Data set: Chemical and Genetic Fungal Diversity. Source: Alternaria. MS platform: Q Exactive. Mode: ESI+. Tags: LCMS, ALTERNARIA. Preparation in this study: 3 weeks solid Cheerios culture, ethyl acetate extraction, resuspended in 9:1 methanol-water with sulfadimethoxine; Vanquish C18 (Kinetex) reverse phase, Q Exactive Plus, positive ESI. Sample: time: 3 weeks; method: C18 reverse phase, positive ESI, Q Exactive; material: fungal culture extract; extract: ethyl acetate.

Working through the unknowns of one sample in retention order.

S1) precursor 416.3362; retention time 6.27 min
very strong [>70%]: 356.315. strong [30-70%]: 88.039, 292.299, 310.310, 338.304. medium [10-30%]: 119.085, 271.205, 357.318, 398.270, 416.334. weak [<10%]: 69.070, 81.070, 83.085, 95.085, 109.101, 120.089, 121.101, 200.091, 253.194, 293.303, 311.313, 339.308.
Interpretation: Likely formula C23H45NO5 ([M+H]+, ion C23H46NO5+). Estimated probability 0.77.
Peaks: 416.334 = C23H46NO5+ precursor; 356.315 = C21H42NO3+ (C2H4O2 lost); 338.304 = C21H40NO2+ (C2H6O3 lost); 310.310 = C20H40NO+ (C3H6O4 lost); 292.299 = C20H38N+ (C3H8O5 lost); 200.091 = C9H14NO4+; 119.085 = C9H11+; 109.101 = C8H13+; 95.085 = C7H11+; 88.039 = C3H6NO2+; 83.085 = C6H11+; 81.070 = C6H9+; 69.070 = C5H9+

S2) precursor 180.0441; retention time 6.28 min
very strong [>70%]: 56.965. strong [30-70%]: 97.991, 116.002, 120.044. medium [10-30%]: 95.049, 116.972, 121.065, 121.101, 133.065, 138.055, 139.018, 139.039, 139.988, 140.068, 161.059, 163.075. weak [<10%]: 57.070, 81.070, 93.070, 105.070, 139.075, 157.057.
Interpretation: Reads as calcium adduct ion (CaC6H10N3O+). A better scan would help confirm this. Estimated probability 0.92.

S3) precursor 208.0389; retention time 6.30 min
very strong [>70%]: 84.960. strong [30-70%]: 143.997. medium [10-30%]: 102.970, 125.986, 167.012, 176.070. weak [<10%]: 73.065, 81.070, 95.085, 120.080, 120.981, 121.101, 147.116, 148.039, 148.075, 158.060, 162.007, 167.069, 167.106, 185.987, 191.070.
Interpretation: Reads as calcium adduct ion (CaC7H10N3O2+). Estimated probability 0.63.

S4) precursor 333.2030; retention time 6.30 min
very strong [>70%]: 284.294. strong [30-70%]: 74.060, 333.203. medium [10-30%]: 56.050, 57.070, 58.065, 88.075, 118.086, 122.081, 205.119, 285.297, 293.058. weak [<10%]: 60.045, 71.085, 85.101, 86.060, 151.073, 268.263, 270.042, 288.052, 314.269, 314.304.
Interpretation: Tentative composition C18H30NaO4+. A better scan would help confirm this.

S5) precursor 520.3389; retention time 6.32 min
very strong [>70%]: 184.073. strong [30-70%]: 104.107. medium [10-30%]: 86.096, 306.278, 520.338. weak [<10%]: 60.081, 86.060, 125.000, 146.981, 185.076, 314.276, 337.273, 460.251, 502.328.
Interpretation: Likely formula C26H50NO7P ([M+H]+, ion C26H51NO7P+). Estimated probability 0.94.
Peaks: 520.338 = C26H51NO7P+ precursor; 306.278 = C20H36NO+; 184.073 = C5H15NO4P+; 125.000 = C2H6O4P+; 104.107 = C5H14NO+; 86.096 = C5H12N+; 86.060 = C4H8NO+

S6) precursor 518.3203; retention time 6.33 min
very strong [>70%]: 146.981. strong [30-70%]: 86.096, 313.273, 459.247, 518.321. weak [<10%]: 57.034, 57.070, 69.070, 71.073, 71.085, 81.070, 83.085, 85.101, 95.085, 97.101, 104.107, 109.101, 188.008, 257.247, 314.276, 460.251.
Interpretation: Probably LPC 16:0, C24H50NO7P, as [M+Na]+. Estimated probability 0.72.
Peaks: 518.321 = C24H50NNaO7P+ precursor; 459.247 = C21H41NaO7P+ (C3H9N lost); 313.273 = C19H37O3+; 146.981 = C2H5NaO4P+; 95.085 = C7H11+; 86.096 = C5H12N+; 85.101 = C6H13+; 71.085 = C5H11+; 57.070 = C4H9+

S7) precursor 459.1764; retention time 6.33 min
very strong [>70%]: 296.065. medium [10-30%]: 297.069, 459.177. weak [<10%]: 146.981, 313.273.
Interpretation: Likely formula C26H28O6 ([M+Na]+, ion C26H28NaO6+). Estimated probability 0.86.
Peaks: 459.177 = C26H28NaO6+ precursor; 296.065 = C15H13NaO5+•

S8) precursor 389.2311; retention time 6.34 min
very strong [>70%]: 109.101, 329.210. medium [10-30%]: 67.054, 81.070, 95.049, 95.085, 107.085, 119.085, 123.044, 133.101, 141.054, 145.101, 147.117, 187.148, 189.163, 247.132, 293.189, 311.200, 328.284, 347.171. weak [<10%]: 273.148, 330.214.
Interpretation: Likely formula C23H32O5 ([M+H]+, ion C23H33O5+). Estimated probability 0.88.
Chance of each structure for C23H32O5 [M+H]+: Tricycloalternarene b, CC(=O)OCC(C)=CCCC(C)C1=CCC2(C)OC3=C(CC12)C(=O)C(O)CC3: 0.11; CC(=O)OC(C)(C)C=CCC(C)C1=CCC2(C)OC3=C(CC12)C(=O)C(O)CC3 (in silico): 0.04; CC(=O)OCC(C)=CCCC(C)C1=CCC2(C)OC3=C(CC12)C(=O)CCC3O (in silico): 0.04; none of these: 0.81
Peaks: 329.210 = C21H29O3+ (C2H4O2 lost); 311.200 = C21H27O2+ (C2H6O3 lost); 293.189 = C21H25O+ (C2H8O4 lost); 273.148 = C17H21O3+ (C6H12O2 lost); 247.132 = C15H19O3+ (C8H14O2 lost); 189.163 = C14H21+; 187.148 = C14H19+; 147.117 = C11H15+; 145.101 = C11H13+; 141.054 = C7H9O3+; 133.101 = C10H13+; 123.044 = C7H7O2+; 119.085 = C9H11+; 109.101 = C8H13+; 107.085 = C8H11+; 95.085 = C7H11+; 95.049 = C6H7O+; 81.070 = C6H9+; 67.054 = C5H7+

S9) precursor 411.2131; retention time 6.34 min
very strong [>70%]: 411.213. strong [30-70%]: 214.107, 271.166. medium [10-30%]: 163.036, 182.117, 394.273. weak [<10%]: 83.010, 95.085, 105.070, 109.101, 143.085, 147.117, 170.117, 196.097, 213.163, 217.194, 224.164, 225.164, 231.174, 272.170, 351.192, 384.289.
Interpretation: Tentative composition C23H32NaO5+. Estimated probability 0.63.
Peaks: 411.213 = C23H32NaO5+ precursor; 351.192 = C21H28NaO3+ (C2H4O2 lost); 271.166 = C16H24NaO2+ (C7H8O3 lost); 231.174 = C16H23O+ (C7H9NaO4 lost); 225.164 = C17H21+ (C6H11NaO5 lost); 217.194 = C16H25+ (C7H7NaO5 lost); 213.163 = C16H21+ (C7H11NaO5 lost); 163.036 = C7H8NaO3+; 147.117 = C11H15+; 143.085 = C11H11+; 109.101 = C8H13+; 105.070 = C8H9+; 95.085 = C7H11+; 83.010 = C2H4NaO2+

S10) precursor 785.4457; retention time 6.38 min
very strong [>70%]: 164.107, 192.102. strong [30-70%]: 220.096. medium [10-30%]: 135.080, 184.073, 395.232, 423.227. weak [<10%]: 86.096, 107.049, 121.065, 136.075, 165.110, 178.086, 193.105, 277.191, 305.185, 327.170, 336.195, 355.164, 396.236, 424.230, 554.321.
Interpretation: By mass alone: 164.107 C10H14NO+, 135.080 C9H11O+, 107.049 C7H7O+.

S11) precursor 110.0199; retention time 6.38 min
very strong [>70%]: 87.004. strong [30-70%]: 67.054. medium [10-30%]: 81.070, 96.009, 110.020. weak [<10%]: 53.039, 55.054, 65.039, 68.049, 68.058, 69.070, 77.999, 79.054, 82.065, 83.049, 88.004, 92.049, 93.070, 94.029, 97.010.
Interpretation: Reads as magnesium adduct ion (MgC2H4N3O+). A better scan would help confirm this. Estimated probability 0.89.

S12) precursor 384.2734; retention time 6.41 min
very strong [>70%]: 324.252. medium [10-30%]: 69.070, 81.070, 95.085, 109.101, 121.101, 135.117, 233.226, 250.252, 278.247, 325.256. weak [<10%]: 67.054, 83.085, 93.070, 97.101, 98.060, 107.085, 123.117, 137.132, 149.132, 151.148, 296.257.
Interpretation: Likely formula C21H37NO5 ([M+H]+, ion C21H38NO5+). Estimated probability 0.80.
Peaks: 324.252 = C19H34NO3+ (C2H4O2 lost); 296.257 = C18H34NO2+ (C3H4O3 lost); 278.247 = C18H32NO+ (C3H6O4 lost); 250.252 = C17H32N+ (C4H6O5 lost); 233.226 = C17H29+ (C4H9NO5 lost); 151.148 = C11H19+; 149.132 = C11H17+; 137.132 = C10H17+; 135.117 = C10H15+; 123.117 = C9H15+; 109.101 = C8H13+; 107.085 = C8H11+; 98.060 = C5H8NO+; 97.101 = C7H13+; 95.085 = C7H11+; 93.070 = C7H9+; 83.085 = C6H11+; 81.070 = C6H9+; 69.070 = C5H9+; 67.054 = C5H7+

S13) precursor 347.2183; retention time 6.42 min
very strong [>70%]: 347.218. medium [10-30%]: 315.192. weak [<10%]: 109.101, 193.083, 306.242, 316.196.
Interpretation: Likely formula C19H32O4 ([M+Na]+, ion C19H32NaO4+). Estimated probability 0.81.
Chance of each structure for C19H32O4 [M+Na]+: Pironetin, CC=CCC(C)C(OC)C(C)C(O)CC1OC(=O)C=CC1CC: 0.48; none of these: 0.52
Peaks: 347.218 = C19H32NaO4+ precursor; 315.192 = C18H28NaO3+ (CH4O lost); 193.083 = C9H14NaO3+ (C10H18O lost); 109.101 = C8H13+

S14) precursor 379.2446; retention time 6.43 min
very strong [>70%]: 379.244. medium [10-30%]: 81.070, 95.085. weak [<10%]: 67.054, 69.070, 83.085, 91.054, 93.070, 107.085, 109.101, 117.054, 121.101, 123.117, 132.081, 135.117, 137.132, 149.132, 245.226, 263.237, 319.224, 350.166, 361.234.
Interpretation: Tentative composition C20H36NaO5+.
Peaks: 379.244 = C20H36NaO5+ precursor; 361.234 = C20H34NaO4+ (H2O lost); 319.224 = C18H32NaO3+ (C2H4O2 lost); 263.237 = C18H31O+ (C2H5NaO4 lost); 245.226 = C18H29+ (C2H7NaO5 lost); 149.132 = C11H17+; 137.132 = C10H17+; 135.117 = C10H15+; 123.117 = C9H15+; 117.054 = C5H9O3+; 109.101 = C8H13+; 107.085 = C8H11+; 95.085 = C7H11+; 93.070 = C7H9+; 91.054 = C7H7+; 83.085 = C6H11+; 81.070 = C6H9+; 69.070 = C5H9+; 67.054 = C5H7+

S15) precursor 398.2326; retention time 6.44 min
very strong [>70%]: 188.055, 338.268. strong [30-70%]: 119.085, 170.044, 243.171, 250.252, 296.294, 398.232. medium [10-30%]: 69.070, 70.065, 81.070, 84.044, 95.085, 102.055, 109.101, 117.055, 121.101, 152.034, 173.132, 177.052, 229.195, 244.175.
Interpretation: Likely formula C24H31NO4 ([M+H]+, ion C24H32NO4+). A better scan would help confirm this. Estimated probability 0.70.
Chance of each structure for C24H31NO4 [M+H]+: CC=CC=CC1C=CC2CC(C)C=CC2C1(C)C(O)=C1C(=O)NC(C(C)O)C1=O (in silico): 0.07; Altercrasin E, CC=CC1C=C2C=CC3CC(C)CCC3C2(C)C(=O)C12C(=O)NC(C(C)O)C2=O: 0.05; none of these: 0.88
Peaks: 398.232 = C24H32NO4+ precursor; 229.195 = C17H25+ (C7H7NO4 lost); 173.132 = C13H17+; 170.044 = C7H8NO4+; 152.034 = C7H6NO3+; 119.085 = C9H11+; 117.055 = C5H9O3+; 109.101 = C8H13+; 102.055 = C4H8NO2+; 95.085 = C7H11+; 84.044 = C4H6NO+; 81.070 = C6H9+; 70.065 = C4H8N+; 69.070 = C5H9+

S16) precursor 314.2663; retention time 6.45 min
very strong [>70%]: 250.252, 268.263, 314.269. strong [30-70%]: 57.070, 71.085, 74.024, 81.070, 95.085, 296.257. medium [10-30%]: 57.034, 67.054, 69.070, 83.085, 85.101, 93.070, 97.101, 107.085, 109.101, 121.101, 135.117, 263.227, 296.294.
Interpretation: By mass alone: 109.101 C8H13+, 107.085 C8H11+, 97.101 C7H13+, 95.085 C7H11+, 93.070 C7H9+, 85.101 C6H13+, 83.085 C6H11+, 81.070 C6H9+, 74.024 C2H4NO2+, 71.085 C5H11+, 69.070 C5H9+, 67.054 C5H7+, 57.070 C4H9+, 57.034 C3H5O+.

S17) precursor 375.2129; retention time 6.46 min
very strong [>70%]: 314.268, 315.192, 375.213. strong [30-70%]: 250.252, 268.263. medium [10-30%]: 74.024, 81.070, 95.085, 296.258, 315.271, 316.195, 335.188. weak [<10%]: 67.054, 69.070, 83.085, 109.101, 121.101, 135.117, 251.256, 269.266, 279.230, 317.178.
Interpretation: Likely formula C20H32O5 ([M+Na]+, ion C20H32NaO5+).

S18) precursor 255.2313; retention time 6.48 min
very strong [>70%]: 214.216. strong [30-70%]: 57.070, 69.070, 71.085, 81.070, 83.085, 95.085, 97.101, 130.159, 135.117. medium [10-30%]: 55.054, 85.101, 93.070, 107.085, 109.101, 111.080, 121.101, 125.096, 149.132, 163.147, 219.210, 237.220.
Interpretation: Ion formula C16H31O2+; adduct and structure open. Likely class: Fatty Acyls. Estimated probability 1.00.
Peaks: 237.220 = C16H29O+ (H2O lost); 219.210 = C16H27+ (2 H2O lost); 135.117 = C10H15+ (C6H16O2 lost); 125.096 = C8H13O+ (C8H18O lost); 111.080 = C7H11O+ (C9H20O lost); 109.101 = C8H13+ (C8H18O2 lost); 107.085 = C8H11+ (C8H20O2 lost); 97.101 = C7H13+ (C9H18O2 lost); 95.085 = C7H11+ (C9H20O2 lost); 93.070 = C7H9+ (C9H22O2 lost); 85.101 = C6H13+ (C10H18O2 lost); 83.085 = C6H11+ (C10H20O2 lost); 81.070 = C6H9+ (C10H22O2 lost); 71.085 = C5H11+ (C11H20O2 lost); 69.070 = C5H9+ (C11H22O2 lost); 57.070 = C4H9+ (C12H22O2 lost); 55.054 = C4H7+

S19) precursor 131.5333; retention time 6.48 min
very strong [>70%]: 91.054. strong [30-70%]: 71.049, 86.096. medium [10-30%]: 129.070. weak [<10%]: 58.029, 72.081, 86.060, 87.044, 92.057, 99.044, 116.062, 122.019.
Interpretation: Not annotated.

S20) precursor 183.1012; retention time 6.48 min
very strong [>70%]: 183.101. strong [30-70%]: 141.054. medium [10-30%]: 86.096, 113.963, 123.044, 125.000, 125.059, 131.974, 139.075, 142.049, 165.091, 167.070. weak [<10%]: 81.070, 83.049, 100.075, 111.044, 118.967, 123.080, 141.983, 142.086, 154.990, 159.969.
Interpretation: Mass differences fit H2O to 165.091, C3H6 to 141.054, C2H4O2 to 123.080. By mass alone: 142.086 C7H12NO2+, 141.054 C7H9O3+, 125.059 C7H9O2+, 123.080 C8H11O+, 123.044 C7H7O2+, 111.044 C6H7O2+, 83.049 C5H7O+, 81.070 C6H9+.

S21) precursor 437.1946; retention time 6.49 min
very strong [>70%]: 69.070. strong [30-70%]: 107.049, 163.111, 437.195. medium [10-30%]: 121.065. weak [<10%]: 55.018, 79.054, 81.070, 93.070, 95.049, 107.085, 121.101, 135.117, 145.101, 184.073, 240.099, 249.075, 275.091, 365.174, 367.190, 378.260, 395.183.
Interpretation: Tentative composition C26H29O6+. Estimated probability 0.56.
Peaks: 437.195 = C26H29O6+ precursor; 365.174 = C23H25O4+ (C3H4O2 lost); 275.091 = C15H15O5+ (C11H14O lost); 163.111 = C11H15O+; 145.101 = C11H13+; 135.117 = C10H15+; 121.065 = C8H9O+; 107.085 = C8H11+; 107.049 = C7H7O+; 95.049 = C6H7O+; 93.070 = C7H9+; 79.054 = C6H7+; 69.070 = C5H9+

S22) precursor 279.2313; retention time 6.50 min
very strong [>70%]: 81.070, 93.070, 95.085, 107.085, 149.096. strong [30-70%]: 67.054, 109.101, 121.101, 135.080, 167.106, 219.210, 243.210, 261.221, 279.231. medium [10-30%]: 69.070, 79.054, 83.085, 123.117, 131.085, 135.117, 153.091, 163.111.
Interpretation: Ion formula C18H31O2+; adduct and structure open. Estimated probability 1.00.
Peaks: 279.231 = C18H31O2+ precursor; 261.221 = C18H29O+ (H2O lost); 243.210 = C18H27+ (2 H2O lost); 219.210 = C16H27+ (C2H4O2 lost); 167.106 = C10H15O2+ (C8H16 lost); 163.111 = C11H15O+ (C7H16O lost); 153.091 = C9H13O2+ (C9H18 lost); 149.096 = C10H13O+ (C8H18O lost); 135.117 = C10H15+ (C8H16O2 lost); 135.080 = C9H11O+ (C9H20O lost); 131.085 = C10H11+ (C8H20O2 lost); 123.117 = C9H15+ (C9H16O2 lost); 109.101 = C8H13+ (C10H18O2 lost); 107.085 = C8H11+ (C10H20O2 lost); 95.085 = C7H11+ (C11H20O2 lost); 93.070 = C7H9+ (C11H22O2 lost); 83.085 = C6H11+ (C12H20O2 lost); 81.070 = C6H9+ (C12H22O2 lost); 79.054 = C6H7+; 69.070 = C5H9+; 67.054 = C5H7+
